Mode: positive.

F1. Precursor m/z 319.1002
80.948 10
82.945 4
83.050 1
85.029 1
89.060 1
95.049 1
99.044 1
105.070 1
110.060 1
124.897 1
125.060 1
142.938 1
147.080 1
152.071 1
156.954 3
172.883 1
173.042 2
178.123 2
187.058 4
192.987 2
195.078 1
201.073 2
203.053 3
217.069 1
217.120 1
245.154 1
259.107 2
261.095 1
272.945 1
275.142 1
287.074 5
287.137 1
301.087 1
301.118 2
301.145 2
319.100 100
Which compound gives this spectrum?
Tentative composition C11H20NaO9+. tR 0.7 min.

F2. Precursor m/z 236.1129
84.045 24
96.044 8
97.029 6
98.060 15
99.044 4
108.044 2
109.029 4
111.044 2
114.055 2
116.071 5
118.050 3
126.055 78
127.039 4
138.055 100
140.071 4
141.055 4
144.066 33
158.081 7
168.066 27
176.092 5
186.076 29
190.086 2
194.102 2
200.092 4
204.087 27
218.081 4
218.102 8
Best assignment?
Likely Methyl 2-acetamido-2-deoxy-glucopyranoside, COC1OC(CO)C(O)C(O)C1NC(C)=O or a close isomer (C9H17NO6, [M+H]+). Likely class: Organooxygen compounds. tR 0.9 min.
Peak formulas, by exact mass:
84.045 C4H6NO+
96.044 C5H6NO+
97.029 C5H5O2+
98.060 C5H8NO+
99.044 C5H7O2+
116.071 C5H10NO2+
126.055 C6H8NO2+
127.039 C6H7O3+
138.055 C7H8NO2+ (loss of C2H10O4)
140.071 C7H10NO2+ (loss of C2H8O4)
141.055 C7H9O3+ (loss of C2H9NO3)
144.066 C6H10NO3+ (loss of C3H8O3)
158.081 C7H12NO3+ (loss of C2H6O3)
168.066 C8H10NO3+ (loss of CH8O3)
176.092 C7H14NO4+ (loss of C2H4O2)
186.076 C8H12NO4+ (loss of CH6O2)
204.087 C8H14NO5+ (loss of CH4O)
218.102 C9H16NO5+ (loss of H2O)

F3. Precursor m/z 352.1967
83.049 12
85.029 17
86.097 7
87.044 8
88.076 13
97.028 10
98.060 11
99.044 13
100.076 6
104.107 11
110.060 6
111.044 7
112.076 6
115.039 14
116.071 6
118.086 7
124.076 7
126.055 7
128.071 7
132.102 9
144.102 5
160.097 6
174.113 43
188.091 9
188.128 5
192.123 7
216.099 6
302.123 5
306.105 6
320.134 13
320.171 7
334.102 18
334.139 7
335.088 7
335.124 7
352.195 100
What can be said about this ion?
Likely formula C15H29NO8 ([M+H]+, ion C15H30NO8+). Likely class: Organooxygen compounds. This scan alone may not settle the call. tR 1.0 min.
Peak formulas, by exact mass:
83.049 C5H7O+
85.029 C4H5O2+
86.097 C5H12N+
87.044 C4H7O2+
88.076 C4H10NO+
97.028 C5H5O2+
98.060 C5H8NO+
99.044 C5H7O2+
100.076 C5H10NO+
104.107 C5H14NO+
110.060 C6H8NO+
111.044 C6H7O2+
112.076 C6H10NO+
115.039 C5H7O3+
116.071 C5H10NO2+
118.086 C5H12NO2+
124.076 C7H10NO+
126.055 C6H8NO2+
128.071 C6H10NO2+
132.102 C6H14NO2+
144.102 C7H14NO2+
160.097 C7H14NO3+
174.113 C8H16NO3+
188.091 C8H14NO4+
188.128 C9H18NO3+
192.123 C8H18NO4+
320.171 C14H26NO7+ (loss of CH4O)
352.195 precursor

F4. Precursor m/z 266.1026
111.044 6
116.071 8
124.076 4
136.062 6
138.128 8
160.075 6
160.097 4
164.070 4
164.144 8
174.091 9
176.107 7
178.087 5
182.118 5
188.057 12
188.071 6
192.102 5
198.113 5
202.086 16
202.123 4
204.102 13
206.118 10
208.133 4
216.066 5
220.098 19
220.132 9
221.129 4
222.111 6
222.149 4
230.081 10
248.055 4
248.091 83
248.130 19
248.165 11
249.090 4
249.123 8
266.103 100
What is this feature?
Likely formula C13H15NO5 ([M+H]+, ion C13H16NO5+). tR 1.8 min.
Peak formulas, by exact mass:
111.044 C6H7O2+
116.071 C5H10NO2+
124.076 C7H10NO+
160.075 C10H10NO+
164.070 C9H10NO2+
174.091 C11H12NO+ (loss of C2H4O4)
176.107 C11H14NO+ (loss of C2H2O4)
178.087 C10H12NO2+ (loss of C3H4O3)
182.118 C10H16NO2+ (loss of C3O3)
188.071 C11H10NO2+ (loss of C2H6O3)
192.102 C11H14NO2+ (loss of C2H2O3)
202.086 C12H12NO2+ (loss of CH2O2 + H2O)
204.102 C12H14NO2+ (loss of CH2O3)
216.066 C12H10NO3+ (loss of CH6O2)
230.081 C13H12NO3+ (loss of 2 H2O)
248.091 C13H14NO4+ (loss of H2O)
266.103 precursor

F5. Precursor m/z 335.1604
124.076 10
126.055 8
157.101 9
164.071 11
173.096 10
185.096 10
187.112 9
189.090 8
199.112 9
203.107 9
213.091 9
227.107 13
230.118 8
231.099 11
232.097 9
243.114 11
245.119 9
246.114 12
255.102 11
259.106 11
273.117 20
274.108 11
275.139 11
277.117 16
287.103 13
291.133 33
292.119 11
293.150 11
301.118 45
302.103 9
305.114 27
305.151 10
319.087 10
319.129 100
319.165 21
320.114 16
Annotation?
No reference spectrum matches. Formula: undetermined. Precursor loses C2H2O to 293.150, C2H4O2 to 275.139. Fragments with one fitting formula: 157.101 C12H13+, 126.055 C6H8NO2+, 124.076 C7H10NO+. tR 3.2 min.

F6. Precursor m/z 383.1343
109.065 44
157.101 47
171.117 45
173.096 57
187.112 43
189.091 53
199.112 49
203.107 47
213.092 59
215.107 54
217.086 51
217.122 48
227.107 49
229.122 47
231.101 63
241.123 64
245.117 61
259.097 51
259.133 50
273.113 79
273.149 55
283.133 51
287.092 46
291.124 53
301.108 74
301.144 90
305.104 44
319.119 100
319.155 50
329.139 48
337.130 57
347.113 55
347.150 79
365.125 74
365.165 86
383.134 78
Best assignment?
Likely formula C18H22O9 ([M+H]+, ion C18H23O9+). tR 4.5 min.
Peak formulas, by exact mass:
109.065 C7H9O+
157.101 C12H13+
171.117 C13H15+
173.096 C12H13O+
187.112 C13H15O+
189.091 C12H13O2+
199.112 C14H15O+
203.107 C13H15O2+
213.092 C14H13O2+
215.107 C14H15O2+
217.086 C13H13O3+
217.122 C14H17O2+
227.107 C15H15O2+
229.122 C15H17O2+
231.101 C14H15O3+
241.123 C16H17O2+
245.117 C15H17O3+
259.097 C15H15O4+
259.133 C16H19O3+
273.113 C16H17O4+
287.092 C16H15O5+ (loss of C2H8O4)
301.108 C17H17O5+ (loss of CH6O4)
347.113 C18H19O7+ (loss of 2 H2O)
383.134 precursor

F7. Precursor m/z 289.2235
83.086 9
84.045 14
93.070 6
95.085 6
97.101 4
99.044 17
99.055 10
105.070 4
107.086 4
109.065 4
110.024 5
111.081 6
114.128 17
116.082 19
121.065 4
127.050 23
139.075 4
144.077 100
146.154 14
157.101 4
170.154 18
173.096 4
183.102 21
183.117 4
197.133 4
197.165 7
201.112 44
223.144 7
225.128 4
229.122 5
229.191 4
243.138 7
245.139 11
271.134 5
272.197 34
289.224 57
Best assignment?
Tentative composition C13H29N4O3+. tR 5.3 min.
Peak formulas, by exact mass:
83.086 C6H11+
84.045 C4H6NO+
93.070 C7H9+
95.085 C7H11+
97.101 C7H13+
99.044 C5H7O2+
99.055 C4H7N2O+
107.086 C8H11+
110.024 C5H4NO2+
111.081 C7H11O+
114.128 C7H16N+
116.082 C4H10N3O+
121.065 C8H9O+
127.050 C5H7N2O2+
144.077 C5H10N3O2+
146.154 C8H20NO+
170.154 C10H20NO+
197.165 C11H21N2O+ (loss of C2H8N2O2)
229.191 C12H25N2O2+ (loss of CH4N2O)
272.197 C13H26N3O3+ (loss of NH3)
289.224 precursor

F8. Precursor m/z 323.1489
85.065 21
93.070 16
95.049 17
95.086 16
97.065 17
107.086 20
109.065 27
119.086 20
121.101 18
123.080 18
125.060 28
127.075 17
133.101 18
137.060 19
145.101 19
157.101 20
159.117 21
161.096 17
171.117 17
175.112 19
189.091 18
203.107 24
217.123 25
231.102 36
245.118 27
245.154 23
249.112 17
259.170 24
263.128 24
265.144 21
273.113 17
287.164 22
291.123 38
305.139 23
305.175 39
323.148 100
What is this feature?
Composition C17H23O6+; not identified further. tR 7.6 min.
Peak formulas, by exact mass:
85.065 C5H9O+
93.070 C7H9+
95.049 C6H7O+
95.086 C7H11+
97.065 C6H9O+
107.086 C8H11+
109.065 C7H9O+
119.086 C9H11+
121.101 C9H13+
123.080 C8H11O+
125.060 C7H9O2+
127.075 C7H11O2+
133.101 C10H13+
137.060 C8H9O2+
145.101 C11H13+
157.101 C12H13+
159.117 C12H15+
161.096 C11H13O+
171.117 C13H15+
175.112 C12H15O+
189.091 C12H13O2+
203.107 C13H15O2+
217.123 C14H17O2+
231.102 C14H15O3+ (loss of C3H8O3)
245.118 C15H17O3+ (loss of C2H6O3)
245.154 C16H21O2+ (loss of CH2O4)
249.112 C14H17O4+ (loss of C3H6O2)
263.128 C15H19O4+ (loss of C2H4O2)
265.144 C15H21O4+ (loss of C2H2O2)
273.113 C16H17O4+ (loss of CH6O2)
291.123 C16H19O5+ (loss of CH4O)
305.139 C17H21O5+ (loss of H2O)
323.148 precursor

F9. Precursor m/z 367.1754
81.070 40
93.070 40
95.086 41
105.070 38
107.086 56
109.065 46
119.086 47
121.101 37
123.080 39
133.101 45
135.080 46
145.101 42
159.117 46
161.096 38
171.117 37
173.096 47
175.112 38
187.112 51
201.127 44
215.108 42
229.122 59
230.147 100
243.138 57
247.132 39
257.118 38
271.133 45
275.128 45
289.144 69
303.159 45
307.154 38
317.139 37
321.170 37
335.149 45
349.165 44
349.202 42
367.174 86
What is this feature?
Likely formula C19H26O7 ([M+H]+, ion C19H27O7+). tR 7.7 min.
Peak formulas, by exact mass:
81.070 C6H9+
93.070 C7H9+
95.086 C7H11+
105.070 C8H9+
107.086 C8H11+
109.065 C7H9O+
119.086 C9H11+
121.101 C9H13+
123.080 C8H11O+
133.101 C10H13+
135.080 C9H11O+
145.101 C11H13+
159.117 C12H15+
161.096 C11H13O+
171.117 C13H15+
173.096 C12H13O+
175.112 C12H15O+
187.112 C13H15O+
201.127 C14H17O+
229.122 C15H17O2+
243.138 C16H19O2+
247.132 C15H19O3+
257.118 C16H17O3+
271.133 C17H19O3+ (loss of C2H8O4)
275.128 C16H19O4+ (loss of C3H8O3)
289.144 C17H21O4+ (loss of C2H6O3)
303.159 C18H23O4+ (loss of CH2O2 + H2O)
307.154 C17H23O5+ (loss of C2H4O2)
317.139 C18H21O5+ (loss of CH6O2)
321.170 C18H25O5+ (loss of CH2O2)
335.149 C18H23O6+ (loss of CH4O)
349.165 C19H25O6+ (loss of H2O)
367.174 precursor

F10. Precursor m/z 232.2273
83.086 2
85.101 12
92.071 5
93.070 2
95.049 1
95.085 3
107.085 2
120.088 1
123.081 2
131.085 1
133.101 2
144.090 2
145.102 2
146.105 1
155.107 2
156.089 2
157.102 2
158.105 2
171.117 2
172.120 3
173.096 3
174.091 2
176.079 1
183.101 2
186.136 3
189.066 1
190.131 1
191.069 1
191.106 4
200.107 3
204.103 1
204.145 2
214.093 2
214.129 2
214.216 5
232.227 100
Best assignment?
Composition C13H30NO2+; not identified further. tR 8.3 min.

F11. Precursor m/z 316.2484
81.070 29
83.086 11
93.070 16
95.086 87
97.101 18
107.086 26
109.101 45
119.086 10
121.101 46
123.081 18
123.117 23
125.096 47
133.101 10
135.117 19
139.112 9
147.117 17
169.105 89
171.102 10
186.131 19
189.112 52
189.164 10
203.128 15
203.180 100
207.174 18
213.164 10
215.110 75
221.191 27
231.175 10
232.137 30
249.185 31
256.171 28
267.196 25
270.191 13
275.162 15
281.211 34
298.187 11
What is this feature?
Likely formula C17H30O4 ([M+NH4]+, ion C17H34NO4+). tR 9.8 min.
Peak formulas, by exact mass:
81.070 C6H9+
83.086 C6H11+
93.070 C7H9+
95.086 C7H11+
97.101 C7H13+
107.086 C8H11+
109.101 C8H13+
119.086 C9H11+
121.101 C9H13+
123.081 C8H11O+
123.117 C9H15+
125.096 C8H13O+
133.101 C10H13+
135.117 C10H15+
139.112 C9H15O+
147.117 C11H15+
171.102 C9H15O3+
189.112 C9H17O4+
189.164 C14H21+
203.128 C10H19O4+
203.180 C15H23+
207.174 C14H23O+
213.164 C16H21+
221.191 C15H25O+ (loss of C2H9NO3)
231.175 C16H23O+ (loss of CH11NO3)
249.185 C16H25O2+ (loss of CH9NO2)
267.196 C16H27O3+ (loss of CH7NO)
281.211 C17H29O3+ (loss of H2O + NH3)

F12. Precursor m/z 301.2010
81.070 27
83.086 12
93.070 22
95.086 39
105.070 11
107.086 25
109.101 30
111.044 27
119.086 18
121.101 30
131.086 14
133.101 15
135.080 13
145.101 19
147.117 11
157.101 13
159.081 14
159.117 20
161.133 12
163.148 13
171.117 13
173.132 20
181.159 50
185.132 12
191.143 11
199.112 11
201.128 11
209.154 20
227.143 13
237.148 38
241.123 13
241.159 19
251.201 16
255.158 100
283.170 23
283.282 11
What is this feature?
Tentative composition C16H29O5+. tR 10.1 min.
Peak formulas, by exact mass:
81.070 C6H9+
83.086 C6H11+
93.070 C7H9+
95.086 C7H11+
105.070 C8H9+
107.086 C8H11+
109.101 C8H13+
111.044 C6H7O2+
119.086 C9H11+
121.101 C9H13+
131.086 C10H11+
133.101 C10H13+
135.080 C9H11O+
145.101 C11H13+
147.117 C11H15+
157.101 C12H13+
159.081 C11H11O+
159.117 C12H15+
161.133 C12H17+
163.148 C12H19+
171.117 C13H15+
173.132 C13H17+
181.159 C12H21O+
185.132 C14H17+
191.143 C13H19O+
199.112 C14H15O+
201.128 C14H17O+
209.154 C13H21O2+ (loss of C3H8O3)
237.148 C14H21O3+ (loss of C2H8O2)

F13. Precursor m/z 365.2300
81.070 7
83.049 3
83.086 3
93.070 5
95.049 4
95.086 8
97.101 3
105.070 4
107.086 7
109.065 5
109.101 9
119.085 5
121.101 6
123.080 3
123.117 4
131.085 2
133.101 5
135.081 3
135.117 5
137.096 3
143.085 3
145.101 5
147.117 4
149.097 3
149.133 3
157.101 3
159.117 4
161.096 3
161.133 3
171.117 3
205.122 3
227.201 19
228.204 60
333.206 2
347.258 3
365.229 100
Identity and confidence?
Tentative composition C19H34NaO5+. Another ion of the same compound would help confirm this. tR 10.6 min.

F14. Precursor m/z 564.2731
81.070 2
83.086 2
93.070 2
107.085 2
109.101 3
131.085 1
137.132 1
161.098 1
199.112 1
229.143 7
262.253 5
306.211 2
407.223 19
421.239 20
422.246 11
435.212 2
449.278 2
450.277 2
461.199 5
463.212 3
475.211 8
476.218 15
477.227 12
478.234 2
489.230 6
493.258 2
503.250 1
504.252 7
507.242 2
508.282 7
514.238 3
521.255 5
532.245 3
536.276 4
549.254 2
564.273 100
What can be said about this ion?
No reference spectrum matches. Formula: undetermined. Precursor loses C2H4O2 to 504.252. Fragments with one fitting formula: 137.132 C10H17+, 109.101 C8H13+, 107.085 C8H11+, 93.070 C7H9+, 83.086 C6H11+, 81.070 C6H9+. tR 11.7 min.

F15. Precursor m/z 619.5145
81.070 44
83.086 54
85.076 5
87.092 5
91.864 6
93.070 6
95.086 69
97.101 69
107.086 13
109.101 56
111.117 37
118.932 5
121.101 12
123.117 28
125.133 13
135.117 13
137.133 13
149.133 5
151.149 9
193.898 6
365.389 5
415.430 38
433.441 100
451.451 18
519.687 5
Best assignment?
Likely formula C35H70O8 ([M+H]+, ion C35H71O8+). tR 11.9 min.
Peak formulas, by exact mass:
81.070 C6H9+
83.086 C6H11+
93.070 C7H9+
95.086 C7H11+
97.101 C7H13+
107.086 C8H11+
109.101 C8H13+
111.117 C8H15+
121.101 C9H13+
123.117 C9H15+
125.133 C9H17+
135.117 C10H15+
137.133 C10H17+
149.133 C11H17+
451.451 C30H59O2+

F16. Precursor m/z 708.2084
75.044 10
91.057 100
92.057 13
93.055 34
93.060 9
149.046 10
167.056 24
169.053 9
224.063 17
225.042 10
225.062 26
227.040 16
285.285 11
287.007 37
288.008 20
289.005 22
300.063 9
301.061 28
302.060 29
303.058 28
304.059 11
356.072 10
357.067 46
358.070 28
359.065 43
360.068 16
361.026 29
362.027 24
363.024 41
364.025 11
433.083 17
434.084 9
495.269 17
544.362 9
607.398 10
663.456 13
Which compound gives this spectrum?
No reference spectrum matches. Formula: undetermined. Fragments with one fitting formula: 167.056 C6H7N4O2+, 149.046 C6H5N4O+, 93.055 C3H9O3+, 75.044 C3H7O2+. tR 12.0 min.

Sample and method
Source given for the study: environmental samples
Instrument: Q Exactive
Material: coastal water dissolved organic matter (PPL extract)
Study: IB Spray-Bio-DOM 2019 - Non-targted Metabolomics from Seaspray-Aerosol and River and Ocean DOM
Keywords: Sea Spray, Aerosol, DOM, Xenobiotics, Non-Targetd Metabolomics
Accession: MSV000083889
